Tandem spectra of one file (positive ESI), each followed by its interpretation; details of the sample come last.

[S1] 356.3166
81.072; 57
84.088; 40
85.067; 46
86.096; 630 [C5H12N+]
90.054; 48 [C3H8NO2+]
95.086; 81 [C7H11+]
109.101; 91 [C8H13+]
132.102; 1000 [C6H14NO2+]
133.103; 106
310.271; 41
310.307; 56
313.293; 66
315.293; 55
331.239; 54
331.307; 53
338.348; 82
354.317; 68
356.313; 188 [C21H42NO3+ (precursor)]
Result: Likely formula C21H41NO3 ([M+H]+, ion C21H42NO3+). A better scan would help confirm this. Confidence 0.78. RT 7.2 min.
Structure candidates for C21H41NO3 [M+H]+, most likely first: 3-methyl-2-(pentadecanoylamino)pentanoic acid, CCCCCCCCCCCCCCC(=O)NC(C(=O)O)C(C)CC 0.08; other 0.92

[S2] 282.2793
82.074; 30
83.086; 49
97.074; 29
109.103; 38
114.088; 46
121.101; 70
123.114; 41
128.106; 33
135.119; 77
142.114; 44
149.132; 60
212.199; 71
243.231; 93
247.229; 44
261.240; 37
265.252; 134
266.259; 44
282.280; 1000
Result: Tentatively the lipid FA 18:1 amide (C18H35NO, [M+H]+). RT 7.2 min.

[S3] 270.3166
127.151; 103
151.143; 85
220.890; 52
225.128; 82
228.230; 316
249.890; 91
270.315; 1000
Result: The ion is C18H40N+. A better scan would help confirm this. RT 7.2 min.

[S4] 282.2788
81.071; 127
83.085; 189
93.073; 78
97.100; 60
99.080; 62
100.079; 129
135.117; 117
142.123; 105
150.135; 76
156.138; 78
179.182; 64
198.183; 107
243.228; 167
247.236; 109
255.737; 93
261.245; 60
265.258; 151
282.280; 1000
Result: Likely formula C18H35NO ([M+H]+, ion C18H36NO+). RT 7.2 min.

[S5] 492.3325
76.952; 57
85.104; 63
89.059; 177
95.084; 63
133.086; 117
171.138; 1000 [C10H19O2+]
172.141; 117
177.106; 95
188.100; 79
221.142; 59
227.195; 54
239.234; 146
283.262; 990 [C18H35O2+]
284.265; 342
285.283; 59
333.192; 74
362.310; 67
490.388; 227
Result: Best ion formula, uncertain: C28H46NO6+. A better scan would help confirm this. Confidence 0.71. RT 7.3 min.

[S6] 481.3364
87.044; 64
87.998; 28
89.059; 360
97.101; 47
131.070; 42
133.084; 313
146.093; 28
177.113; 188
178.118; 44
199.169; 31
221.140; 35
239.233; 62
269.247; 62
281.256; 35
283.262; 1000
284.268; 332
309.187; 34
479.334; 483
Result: Fragments with one fitting formula: 89.059 C4H9O2+, 87.044 C4H7O2+. Commonly read as 89.059 (polyethylene glycol unit), though other structures fit. RT 7.3 min.

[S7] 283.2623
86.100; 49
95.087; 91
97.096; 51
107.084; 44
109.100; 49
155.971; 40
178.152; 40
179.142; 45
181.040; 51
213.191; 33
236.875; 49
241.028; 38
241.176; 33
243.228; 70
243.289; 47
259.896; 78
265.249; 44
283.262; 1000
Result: The ion is C18H35O2+. A better scan would help confirm this. RT 7.3 min.

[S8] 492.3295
87.045; 22
89.060; 108
109.101; 20
133.084; 104
144.077; 39
166.090; 23
171.138; 56 [C10H19O2+]
177.112; 35
210.117; 22
221.136; 24
232.126; 21
239.239; 52
283.263; 1000 [C18H35O2+]
284.265; 231
490.394; 22
Result: Best ion formula, uncertain: C28H46NO6+. A better scan would help confirm this. Confidence 0.80. RT 7.3 min.

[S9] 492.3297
89.059; 44
133.085; 82
166.089; 40
171.138; 26
177.111; 30
188.102; 30
239.236; 36
255.229; 21
283.263; 1000 [C18H35O2+]
284.266; 233
285.270; 23
421.244; 23
Result: Best ion formula, uncertain: C28H46NO6+. A better scan would help confirm this. Confidence 0.77. RT 7.3 min.

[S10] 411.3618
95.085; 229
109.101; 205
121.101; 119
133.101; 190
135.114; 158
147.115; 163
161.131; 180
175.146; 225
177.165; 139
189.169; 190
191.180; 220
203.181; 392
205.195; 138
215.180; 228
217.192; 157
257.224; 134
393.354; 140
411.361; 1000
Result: The ion is C29H47O+. A better scan would help confirm this. RT 7.4 min.

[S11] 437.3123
80.056; 27
85.101; 25
87.042; 21
89.059; 207 [C4H9O2+]
95.085; 22
109.099; 43
131.068; 33
133.085; 184 [C6H13O3+]
175.098; 25
177.113; 78
221.140; 44
239.234; 36
283.263; 1000 [C18H35O2+]
284.265; 227
Result: Best ion formula, uncertain: C22H45O8+. A better scan would help confirm this. Confidence 0.69. RT 7.4 min.

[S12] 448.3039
83.085; 28
85.100; 26
89.059; 49
97.099; 35
98.986; 84
109.100; 33
133.086; 81
155.095; 31
171.140; 80
188.105; 52
232.141; 31
239.240; 112
240.242; 42
255.229; 26
283.263; 1000 [C18H35O2+]
284.266; 168
285.264; 41
437.236; 30
Result: The ion is C26H42NO5+. A better scan would help confirm this. Confidence 0.91. RT 7.4 min.

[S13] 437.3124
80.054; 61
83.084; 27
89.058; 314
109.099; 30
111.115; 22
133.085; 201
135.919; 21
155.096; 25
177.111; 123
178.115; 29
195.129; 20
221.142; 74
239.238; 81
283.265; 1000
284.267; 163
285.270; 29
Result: Best ion formula, uncertain: C22H45O8+. A better scan would help confirm this. RT 7.4 min.

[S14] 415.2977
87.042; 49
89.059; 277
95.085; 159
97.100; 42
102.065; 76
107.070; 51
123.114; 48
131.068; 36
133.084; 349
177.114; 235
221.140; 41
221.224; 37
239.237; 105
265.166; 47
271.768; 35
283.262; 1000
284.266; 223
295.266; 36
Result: Fragments with one fitting formula: 107.070 C4H11O3+, 102.065 C3H8N3O+, 95.085 C7H11+, 89.059 C4H9O2+. Commonly read as 89.059 (polyethylene glycol unit), though other structures fit. RT 7.4 min.

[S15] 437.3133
81.074; 22
85.101; 31
87.046; 30
89.059; 287
95.082; 21
102.067; 40
133.084; 274
175.097; 27
177.113; 184
239.239; 167
265.166; 29
283.263; 1000 [C18H35O2+]
284.271; 208
285.268; 44
327.308; 21
353.206; 26
423.909; 22
434.783; 35
Result: Best ion formula, uncertain: C28H41N2O2+. A better scan would help confirm this. Confidence 0.80. RT 7.4 min.

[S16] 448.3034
81.069; 63
83.085; 86 [C6H11+]
89.059; 81
95.086; 127 [C7H11+]
97.104; 66
98.984; 234
164.112; 47
166.087; 92
171.137; 62 [C10H19O2+]
183.173; 121
199.193; 55
239.236; 162 [C16H31O+]
255.229; 109
265.161; 59
283.264; 1000 [C18H35O2+]
284.251; 70
284.273; 88
427.226; 62
Result: The ion is C26H42NO5+. A better scan would help confirm this. Confidence 0.91. RT 7.4 min.

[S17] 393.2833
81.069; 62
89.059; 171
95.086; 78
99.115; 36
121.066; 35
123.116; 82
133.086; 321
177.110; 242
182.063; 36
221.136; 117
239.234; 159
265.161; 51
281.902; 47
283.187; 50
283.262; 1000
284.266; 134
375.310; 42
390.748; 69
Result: Fragments with one fitting formula: 133.086 C6H13O3+, 123.116 C9H15+, 95.086 C7H11+, 89.059 C4H9O2+, 81.069 C6H9+. Commonly read as 133.086 (polyethylene glycol unit), 89.059 (polyethylene glycol unit), though other structures fit. Formula candidates: C20H41O7+ (46% of fragment height). RT 7.4 min.

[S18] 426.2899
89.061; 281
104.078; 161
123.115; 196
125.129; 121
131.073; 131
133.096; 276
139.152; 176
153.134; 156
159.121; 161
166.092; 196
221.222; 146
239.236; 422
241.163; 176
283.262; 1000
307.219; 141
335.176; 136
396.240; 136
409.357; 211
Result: Unassigned. RT 7.4 min.

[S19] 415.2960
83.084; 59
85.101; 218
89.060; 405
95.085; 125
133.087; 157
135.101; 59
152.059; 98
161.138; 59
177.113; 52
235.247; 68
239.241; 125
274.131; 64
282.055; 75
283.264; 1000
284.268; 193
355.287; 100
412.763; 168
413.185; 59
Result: Fragments with one fitting formula: 135.101 C6H15O3+, 95.085 C7H11+, 89.060 C4H9O2+, 85.101 C6H13+. Commonly read as 89.060 (polyethylene glycol unit), though other structures fit. RT 7.4 min.

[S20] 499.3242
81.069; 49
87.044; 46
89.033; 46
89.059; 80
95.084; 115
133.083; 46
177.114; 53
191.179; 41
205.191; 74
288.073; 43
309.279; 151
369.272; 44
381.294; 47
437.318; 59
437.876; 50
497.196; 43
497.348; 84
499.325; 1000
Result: Fragments with one fitting formula: 89.059 C4H9O2+, 87.044 C4H7O2+. Commonly read as 89.059 (polyethylene glycol unit), though other structures fit. RT 7.4 min.

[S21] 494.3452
80.054; 66
85.099; 81
86.099; 86
121.101; 71 [C9H13+]
133.083; 114
135.121; 96
149.133; 71 [C11H17+]
151.148; 71 [C11H19+]
155.100; 89
175.090; 71
177.115; 177
241.214; 71
255.231; 294 [C16H31O2+]
263.130; 68
309.278; 1000 [C20H37O2+]
310.282; 106
403.766; 76
454.839; 101
Result: Best ion formula, uncertain: C28H48NO6+. A better scan would help confirm this. Confidence 0.78. RT 7.4 min.

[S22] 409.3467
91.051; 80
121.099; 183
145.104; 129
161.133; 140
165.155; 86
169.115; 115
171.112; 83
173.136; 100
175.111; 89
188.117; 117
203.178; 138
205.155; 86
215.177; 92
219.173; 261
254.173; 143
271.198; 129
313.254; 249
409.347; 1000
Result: Best ion formula, uncertain: C29H45O+. A better scan would help confirm this. RT 7.4 min.

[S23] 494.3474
87.045; 128 [C4H7O2+]
89.058; 155
111.100; 67
118.079; 69
133.084; 389
175.992; 99
178.122; 72 [C11H16NO+]
207.143; 72
215.123; 77
221.139; 125
255.235; 203
265.161; 69
283.264; 683 [C18H35O2+]
284.265; 264
309.279; 1000 [C20H37O2+]
310.286; 381
478.432; 75
492.035; 91
Result: Best ion formula, uncertain: C26H49NNaO6+. A better scan would help confirm this. Confidence 0.80. RT 7.4 min.

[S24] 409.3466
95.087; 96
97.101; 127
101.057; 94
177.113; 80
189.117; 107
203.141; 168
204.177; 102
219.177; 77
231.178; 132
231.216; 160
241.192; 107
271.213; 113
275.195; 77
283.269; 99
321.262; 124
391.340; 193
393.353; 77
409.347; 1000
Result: Best ion formula, uncertain: C29H45O+. A better scan would help confirm this. RT 7.5 min.

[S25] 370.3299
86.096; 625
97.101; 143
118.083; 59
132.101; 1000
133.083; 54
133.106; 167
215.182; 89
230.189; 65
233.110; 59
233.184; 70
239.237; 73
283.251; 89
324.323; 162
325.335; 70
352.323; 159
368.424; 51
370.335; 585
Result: Losses from the precursor: CH2O2 to 324.323. Formula candidates: C22H44NO3+ (50% of fragment height). Top candidate: [M+H]+ of C22H43NO3. Under C22H44NO3+: fragments: 239.237 C16H31O+, 132.101 C6H14NO2+, 97.101 C7H13+, 86.096 C5H12N+. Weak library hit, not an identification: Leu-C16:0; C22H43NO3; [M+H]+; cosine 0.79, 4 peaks. RT 7.5 min.

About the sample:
Species: Homo sapiens
Instrument: maXis impact HD
Preparation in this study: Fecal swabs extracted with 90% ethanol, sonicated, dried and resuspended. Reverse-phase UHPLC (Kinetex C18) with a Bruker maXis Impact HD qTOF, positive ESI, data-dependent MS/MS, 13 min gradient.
Extract: 90% ethanol-water
Material: stool (fecal swab)
Method: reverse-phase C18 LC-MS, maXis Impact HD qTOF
Project: American Gut Phase 1 - Metabolomics
